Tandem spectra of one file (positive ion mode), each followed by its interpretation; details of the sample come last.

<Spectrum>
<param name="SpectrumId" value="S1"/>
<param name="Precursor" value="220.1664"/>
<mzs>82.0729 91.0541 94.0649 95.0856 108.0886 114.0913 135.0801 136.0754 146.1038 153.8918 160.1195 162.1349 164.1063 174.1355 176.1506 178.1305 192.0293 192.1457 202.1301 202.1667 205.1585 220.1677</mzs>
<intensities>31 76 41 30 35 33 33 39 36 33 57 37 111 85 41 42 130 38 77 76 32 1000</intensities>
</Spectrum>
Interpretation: Small ions: 95.0856 C7H11+. No formula scored well. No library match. Eluted at 17.5 min.

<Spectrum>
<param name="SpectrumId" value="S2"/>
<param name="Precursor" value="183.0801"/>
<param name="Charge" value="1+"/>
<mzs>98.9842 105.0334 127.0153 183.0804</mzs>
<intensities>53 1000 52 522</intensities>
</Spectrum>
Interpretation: Likely Benzophenone, O=C(c1ccccc1)c1ccccc1 (C13H10O, [M+H]+). Likely class: Benzene and substituted derivatives. Eluted at 17.5 min.
Peak formulas, by exact mass: 183.0804 C13H11O+ precursor; 105.0334 C7H5O+ benzoyl
Structure candidates for C13H10O [M+H]+, most likely first: Benzophenone, O=C(c1ccccc1)c1ccccc1 85%; not listed 15%

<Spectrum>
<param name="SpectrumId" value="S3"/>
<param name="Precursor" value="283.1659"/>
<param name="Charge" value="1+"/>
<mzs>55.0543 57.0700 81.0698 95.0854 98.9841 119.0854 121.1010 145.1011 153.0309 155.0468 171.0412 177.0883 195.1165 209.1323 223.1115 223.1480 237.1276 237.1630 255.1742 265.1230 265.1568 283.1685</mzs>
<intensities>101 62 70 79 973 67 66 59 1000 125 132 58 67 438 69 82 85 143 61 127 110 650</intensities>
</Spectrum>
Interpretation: Likely formula C12H27O5P ([M+H]+, ion C12H28O5P+). Likely class: Organic phosphoric acids and derivatives. Eluted at 17.5 min.
Peak formulas, by exact mass: 283.1685 C12H28O5P+ precursor; 265.1568 C12H26O4P+ loss of H2O; 171.0412 C4H12O5P+; 155.0468 C4H12O4P+; 153.0309 C4H10O4P+; 145.1011 C11H13+; 121.1010 C9H13+; 119.0854 C9H11+; 98.9841 H4O4P+; 95.0854 C7H11+; 81.0698 C6H9+; 57.0700 C4H9+; 55.0543 C4H7+
Structure candidates for C12H27O5P [M+H]+, most likely first: dibutyl 3-hydroxybutyl phosphate, CCCCOP(=O)(OCCCC)OCCC(C)O 7%; CCCCOP(=O)(OCCCC)OCC(O)CC (in silico) 4%; not listed 89%

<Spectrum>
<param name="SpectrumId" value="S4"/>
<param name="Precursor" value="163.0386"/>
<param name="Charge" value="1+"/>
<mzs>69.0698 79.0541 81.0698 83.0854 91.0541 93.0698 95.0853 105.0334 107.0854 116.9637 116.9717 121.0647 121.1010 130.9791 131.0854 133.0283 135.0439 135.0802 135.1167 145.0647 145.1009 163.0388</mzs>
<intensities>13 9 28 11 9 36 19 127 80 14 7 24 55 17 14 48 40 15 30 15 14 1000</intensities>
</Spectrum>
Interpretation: Ion formula C9H7O3+; adduct and structure open. Eluted at 17.7 min.

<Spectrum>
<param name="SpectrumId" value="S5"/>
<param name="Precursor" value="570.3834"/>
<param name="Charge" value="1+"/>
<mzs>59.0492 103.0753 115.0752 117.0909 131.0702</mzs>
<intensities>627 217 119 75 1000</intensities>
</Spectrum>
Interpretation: Tentative composition C27H56NO11+. Eluted at 17.7 min.
Peak formulas, by exact mass: 131.0702 C6H11O3+; 117.0909 C6H13O2+; 115.0752 C6H11O2+; 103.0753 C5H11O2+; 59.0492 C3H7O+

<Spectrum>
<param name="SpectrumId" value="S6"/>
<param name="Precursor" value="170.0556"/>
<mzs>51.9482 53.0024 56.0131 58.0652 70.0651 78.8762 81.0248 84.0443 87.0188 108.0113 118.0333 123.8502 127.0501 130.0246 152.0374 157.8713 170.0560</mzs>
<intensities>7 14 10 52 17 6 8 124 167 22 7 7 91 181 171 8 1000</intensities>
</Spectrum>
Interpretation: Likely formula C6H7N3O3 ([M+H]+, ion C6H8N3O3+). Eluted at 17.7 min.
Peak formulas, by exact mass: 170.0560 C6H8N3O3+ precursor; 130.0246 C3H4N3O3+ loss of C3H4; 127.0501 C5H7N2O2+ loss of HNCO; 87.0188 C2H3N2O2+ loss of C4H5NO; 84.0443 C4H6NO+ loss of C2H2N2O2; 70.0651 C4H8N+ loss of C2N2O3; 58.0652 C3H8N+; 56.0131 C2H2NO+; 53.0024 C3HO+
Structure candidates for C6H7N3O3 [M+H]+, most likely first: 6-prop-2-enoxy-1H-1,3,5-triazine-2,4-dione, C=CCOc1nc(=O)[nH]c(=O)[nH]1 12%; 1-prop-2-enyl-1,3,5-triazinane-2,4,6-trione, C=CCn1c(=O)[nH]c(=O)[nH]c1=O 8%; not listed 80%

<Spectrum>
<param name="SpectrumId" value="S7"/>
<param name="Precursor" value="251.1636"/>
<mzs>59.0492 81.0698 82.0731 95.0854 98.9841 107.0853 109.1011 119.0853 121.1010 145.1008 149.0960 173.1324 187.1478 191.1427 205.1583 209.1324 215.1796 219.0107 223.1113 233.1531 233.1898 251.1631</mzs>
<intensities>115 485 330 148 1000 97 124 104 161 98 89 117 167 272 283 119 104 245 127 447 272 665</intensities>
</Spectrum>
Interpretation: Likely formula C15H22O3 ([M+H]+, ion C15H23O3+). Eluted at 17.8 min.
Peak formulas, by exact mass: 251.1631 C15H23O3+ precursor; 233.1531 C15H21O2+ loss of H2O; 205.1583 C14H21O+ loss of CH2O2; 191.1427 C13H19O+ loss of C2H4O2; 187.1478 C14H19+ loss of CH2O2 + H2O; 173.1324 C13H17+ loss of C2H6O3; 149.0960 C10H13O+; 145.1008 C11H13+; 121.1010 C9H13+; 119.0853 C9H11+; 109.1011 C8H13+; 107.0853 C8H11+; 95.0854 C7H11+; 81.0698 C6H9+; 59.0492 C3H7O+

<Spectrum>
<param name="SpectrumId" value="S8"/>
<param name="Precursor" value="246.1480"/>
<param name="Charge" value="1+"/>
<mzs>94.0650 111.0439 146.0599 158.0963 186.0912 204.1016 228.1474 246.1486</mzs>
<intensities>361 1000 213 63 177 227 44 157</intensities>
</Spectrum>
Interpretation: Likely formula C15H19NO2 ([M+H]+, ion C15H20NO2+). Eluted at 17.8 min.
Peak formulas, by exact mass: 246.1486 C15H20NO2+ precursor; 204.1016 C12H14NO2+ loss of C3H6; 186.0912 C12H12NO+ loss of C3H8O; 158.0963 C11H12N+ loss of C4H8O2; 146.0599 C9H8NO+; 111.0439 C6H7O2+; 94.0650 C6H8N+

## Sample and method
Instrument: Q Exactive HF
Method: LC-HRMS Q Exactive HF, positive mode
Extract: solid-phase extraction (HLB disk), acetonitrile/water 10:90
Material: river surface water
Setting: river, Luxembourg monitoring
Title: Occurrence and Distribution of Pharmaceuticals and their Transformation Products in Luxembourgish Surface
